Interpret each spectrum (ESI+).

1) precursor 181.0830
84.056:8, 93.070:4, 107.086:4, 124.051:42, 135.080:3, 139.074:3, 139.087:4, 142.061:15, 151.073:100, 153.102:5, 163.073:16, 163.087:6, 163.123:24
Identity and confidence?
Losses from the precursor: H2O to 163.073, CH2O to 151.073. Formula candidates: C6H9N6O+ (score 0.73, explains 39%). The first would be C6H8N6O as [M+H]+. Assuming C6H9N6O+: assigned ions: 163.073 C6H7N6+, 124.051 C5H6N3O+, 84.056 C3H6N3+. RT = 3.0 min

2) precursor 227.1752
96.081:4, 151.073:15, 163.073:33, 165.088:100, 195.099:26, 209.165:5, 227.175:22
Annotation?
Best ion formula, uncertain: C12H23N2O2+. This scan alone may not settle the call. Some main peaks are unassigned, so the spectrum may be mixed. RT = 3.0 min

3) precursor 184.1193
86.035:1, 97.040:3 = C4H5N2O+ (C3H9N3 lost), 97.065:1, 110.060:1, 114.066:41 = C4H8N3O+ (C3H6N2 lost), 124.076:3, 124.112:3, 125.060:1, 128.057:10, 137.047:2, 138.091:1, 138.128:1, 142.086:2, 152.069:2, 156.088:1, 166.086:2, 167.016:2, 184.119:100 = C7H14N5O+ precursor
What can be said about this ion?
Tentatively Simazine-2-hydroxy, CCNc1nc(O)nc(NCC)n1 (C7H13N5O, [M+H]+). RT = 3.0 min.
Chance of each structure for C7H13N5O [M+H]+: Simazine-2-hydroxy, CCNc1nc(O)nc(NCC)n1, p=53% | other, p=47%

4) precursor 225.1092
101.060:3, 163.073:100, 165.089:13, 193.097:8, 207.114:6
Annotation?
Losses from the precursor: C2H4O2 to 165.089. RT = 3.1 min

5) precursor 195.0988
98.072:4, 163.073:39 = C8H12NaO2+ (CH4O lost), 163.094:6, 165.088:100 = C8H14NaO2+ (CH2O lost)
Annotation?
Best ion formula, uncertain: C9H16NaO3+. The call may need more than this one scan. RT = 3.1 min

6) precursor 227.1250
151.073:20, 163.073:45 = C6H7N6+ (C2H8O2 lost), 165.088:100 = C6H9N6+ (C2H6O2 lost), 195.099:29 = C7H11N6O+ (CH4O lost)
Identity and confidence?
Best ion formula, uncertain: C8H15N6O2+. Another ion of the same compound would help confirm this. RT = 3.1 min

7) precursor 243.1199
151.072:100, 163.072:34 = C6H7N6+ (C2H8O3 lost), 181.083:31 = C6H9N6O+ (C2H6O2 lost)
Annotation?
Best ion formula, uncertain: C8H15N6O3+. RT = 3.1 min

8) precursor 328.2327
85.029:10 = C4H5O2+, 87.045:6 = C4H7O2+, 89.060:89 = C4H9O2+, 97.029:5 = C5H5O2+, 99.044:5 = C5H7O2+, 101.060:12 = C5H9O2+, 113.060:4, 117.055:4 = C5H9O3+, 127.039:4 = C6H7O3+, 133.086:69 = C6H13O3+ (C8H21NO4 lost), 139.075:4, 143.070:18 = C7H11O3+ (C7H23NO4 lost), 177.112:23 = C8H17O4+ (C6H17NO3 lost), 185.081:5, 195.123:5 = C8H19O5+ (C6H15NO2 lost), 239.149:5 = C10H23O6+ (C4H11NO lost), 283.175:100 = C12H27O7+ (C2H7N lost), 293.102:4, 310.173:4, 311.112:4
What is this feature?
Tentatively CCOCCOCCOCCOCCOCCOCCO (C14H30O7, [M+NH4]+). RT = 3.2 min.
Chance of each structure for C14H30O7 [M+NH4]+: CCOCCOCCOCCOCCOCCOCCO, p=59% | other, p=41%

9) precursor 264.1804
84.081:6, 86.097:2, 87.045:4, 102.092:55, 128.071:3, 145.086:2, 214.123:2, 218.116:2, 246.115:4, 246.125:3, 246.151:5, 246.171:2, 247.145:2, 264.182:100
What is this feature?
Formula candidates: C12H26NO5+ (score 0.79, explains 45%). Assuming C12H26NO5+: fragment formulas: 128.071 C6H10NO2+, 102.092 C5H12NO+, 87.045 C4H7O2+, 84.081 C5H10N+. RT = 3.2 min

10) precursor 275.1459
151.073:29, 163.072:100 = C6H7N6+ (C3H12O4 lost), 165.088:16, 177.088:13 = C7H9N6+ (C2H10O4 lost), 181.083:15 = C6H9N6O+ (C3H10O3 lost), 195.099:20 = C7H11N6O+ (C2H8O3 lost), 207.099:6 = C8H11N6O+ (CH8O3 lost), 213.109:4, 225.109:23 = C8H13N6O2+ (CH6O2 lost), 239.125:11 = C9H15N6O2+ (2 H2O lost), 257.130:5, 275.142:8
What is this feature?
Best ion formula, uncertain: C9H19N6O4+. RT = 3.3 min.
Chance of each structure for C9H18N6O4 [M+H]+: COCN(CO)c1nc(N)nc(N(CO)COC)n1 (in silico), p=9% | COCN(COC)c1nc(N)nc(N(CO)CO)n1, p=7% | COCNc1nc(NCOC)nc(N(CO)CO)n1, p=4% | other, p=80%

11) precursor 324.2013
82.066:2 = C5H8N+, 86.061:6 = C4H8NO+, 87.045:2 = C4H7O2+, 100.076:12 = C5H10NO+, 100.113:4 = C6H14N+, 101.116:2, 102.092:1 = C5H12NO+, 112.076:1 = C6H10NO+, 114.055:1 = C5H8NO2+, 117.055:5 = C5H9O3+, 118.087:15 = C5H12NO2+, 144.102:2 = C7H14NO2+ (C7H16O5 lost), 146.081:18 = C6H12NO3+ (C8H18O4 lost), 150.078:1, 162.113:5 = C7H16NO3+ (C7H14O4 lost), 172.097:6 = C8H14NO3+ (C6H16O4 lost), 190.108:13 = C8H16NO4+ (C6H14O3 lost), 208.118:3 = C8H18NO5+ (C6H12O2 lost), 234.170:2 = C11H24NO4+ (C3H6O3 lost), 248.149:1 = C11H22NO5+ (C3H8O2 lost), 252.181:3 = C11H26NO5+ (C3H4O2 lost), 260.110:2, 262.166:2, 280.118:1, 306.140:2, 306.173:1, 307.124:1, 324.203:100 = C14H30NO7+ precursor
What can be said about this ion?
Best ion formula, uncertain: C14H30NO7+. RT = 3.3 min

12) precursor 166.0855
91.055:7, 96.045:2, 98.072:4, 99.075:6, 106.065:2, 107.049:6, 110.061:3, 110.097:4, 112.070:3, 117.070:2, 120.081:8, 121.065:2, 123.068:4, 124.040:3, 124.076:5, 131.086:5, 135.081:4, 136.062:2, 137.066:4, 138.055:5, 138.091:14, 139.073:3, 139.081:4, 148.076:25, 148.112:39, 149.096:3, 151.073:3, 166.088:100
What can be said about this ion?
Losses from the precursor: H2O to 148.076, CO to 138.091, CH2O2 to 120.081, C2H5NO2 to 91.055. Small ions: 138.091 C8H12NO+, 138.055 C7H8NO2+, 136.062 C5H6N5+, 135.081 C9H11O+, 124.076 C7H10NO+, 124.040 C6H6NO2+, 121.065 C8H9O+, 120.081 C8H10N+, 117.070 C9H9+, 110.097 C7H12N+, 107.049 C7H7O+, 106.065 C7H8N+, 98.072 C4H8N3+, 96.045 C5H6NO+, 91.055 C7H7+. RT = 3.3 min

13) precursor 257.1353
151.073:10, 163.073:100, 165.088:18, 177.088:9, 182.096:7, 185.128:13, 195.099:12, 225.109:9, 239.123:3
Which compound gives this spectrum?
Not annotated. RT = 3.4 min

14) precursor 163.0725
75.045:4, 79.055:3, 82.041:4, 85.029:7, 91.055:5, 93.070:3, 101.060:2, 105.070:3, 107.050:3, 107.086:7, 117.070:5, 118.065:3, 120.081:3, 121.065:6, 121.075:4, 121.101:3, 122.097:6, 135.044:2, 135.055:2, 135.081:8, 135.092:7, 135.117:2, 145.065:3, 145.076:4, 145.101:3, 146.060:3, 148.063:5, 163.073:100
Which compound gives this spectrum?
Small ions: 121.065 C8H9O+, 118.065 C8H8N+, 107.086 C8H11+, 107.050 C7H7O+, 101.060 C5H9O2+, 91.055 C7H7+, 79.055 C6H7+. RT = 3.4 min

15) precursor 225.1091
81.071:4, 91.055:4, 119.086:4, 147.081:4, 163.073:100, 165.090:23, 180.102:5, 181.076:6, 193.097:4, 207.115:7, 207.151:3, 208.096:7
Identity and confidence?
No annotation. RT = 3.4 min

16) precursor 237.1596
87.044:1, 93.070:1, 97.076:1 = C5H9N2+ (C8H12O2 lost), 101.060:2 = C5H9O2+ (C8H12N2 lost), 107.086:1, 120.081:24 = C8H10N+ (C5H11NO2 lost), 131.086:1, 135.081:1 = C9H11O+ (C4H10N2O lost), 135.117:1, 137.107:1 = C8H13N2+ (C5H8O2 lost), 149.097:1 = C10H13O+ (C3H8N2O lost), 151.123:2 = C9H15N2+ (C4H6O2 lost), 163.086:1, 177.092:2, 177.104:2, 191.121:1, 192.101:1 = C11H14NO2+ (C2H7N lost), 194.099:2, 205.044:2, 205.100:3, 219.090:3, 219.117:3, 220.097:1, 223.046:1, 237.160:100 = C13H21N2O2+ precursor
What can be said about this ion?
Best ion formula, uncertain: C13H21N2O2+. RT = 3.4 min

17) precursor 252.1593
84.081:4 = C5H10N+ (C9H12O3 lost), 87.045:3 = C4H7O2+ (C10H15NO lost), 88.040:2, 91.055:51 = C7H7+ (C7H15NO3 lost), 99.045:3 = C5H7O2+ (C9H15NO lost), 101.060:4 = C5H9O2+ (C9H13NO lost), 103.039:4 = C4H7O3+ (C10H15N lost), 112.076:2, 117.055:12 = C5H9O3+ (C9H13N lost), 128.071:3 = C6H10NO2+ (C8H12O lost), 131.070:2 = C6H11O3+ (C8H11N lost), 138.092:2, 141.055:2, 144.102:9 = C7H14NO2+ (C7H8O lost), 159.065:3, 160.097:11 = C7H14NO3+ (C7H8 lost), 164.070:2 = C9H10NO2+ (C5H12O lost), 178.085:2, 178.121:2, 192.100:3, 206.116:3, 207.112:2, 220.096:5, 220.131:4, 234.111:5, 234.131:2, 234.150:10 = C14H20NO2+ (H2O lost), 252.159:100 = C14H22NO3+ precursor
What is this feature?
Ion C14H22NO3+, likely [M+H]+ of C14H21NO3; structure open. RT = 3.4 min

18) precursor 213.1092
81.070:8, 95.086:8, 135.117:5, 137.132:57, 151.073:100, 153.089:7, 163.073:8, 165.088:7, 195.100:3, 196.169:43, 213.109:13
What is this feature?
Unassigned. RT = 3.4 min

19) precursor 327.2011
87.045:4, 89.060:100 = C4H9O2+, 133.086:55 = C6H13O3+ (C8H18O5 lost), 138.091:3, 177.112:9 = C8H17O4+ (C6H14O4 lost), 310.074:6, 327.199:13 = C14H31O8+ precursor
Identity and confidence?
Tentatively heptaethylene glycol, OCCOCCOCCOCCOCCOCCOCCO or a related isomer (C14H30O8, [M+H]+). RT = 3.5 min.
Chance of each structure for C14H30O8 [M+H]+: heptaethylene glycol, OCCOCCOCCOCCOCCOCCOCCO, p=13% | other, p=87%

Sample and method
Source given for the study: environmental samples
MS platform: Q Exactive
Preparation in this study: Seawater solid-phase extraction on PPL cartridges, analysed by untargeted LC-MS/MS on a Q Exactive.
Extract: PPL solid-phase extraction
Material: coastal sea water DOM
Study: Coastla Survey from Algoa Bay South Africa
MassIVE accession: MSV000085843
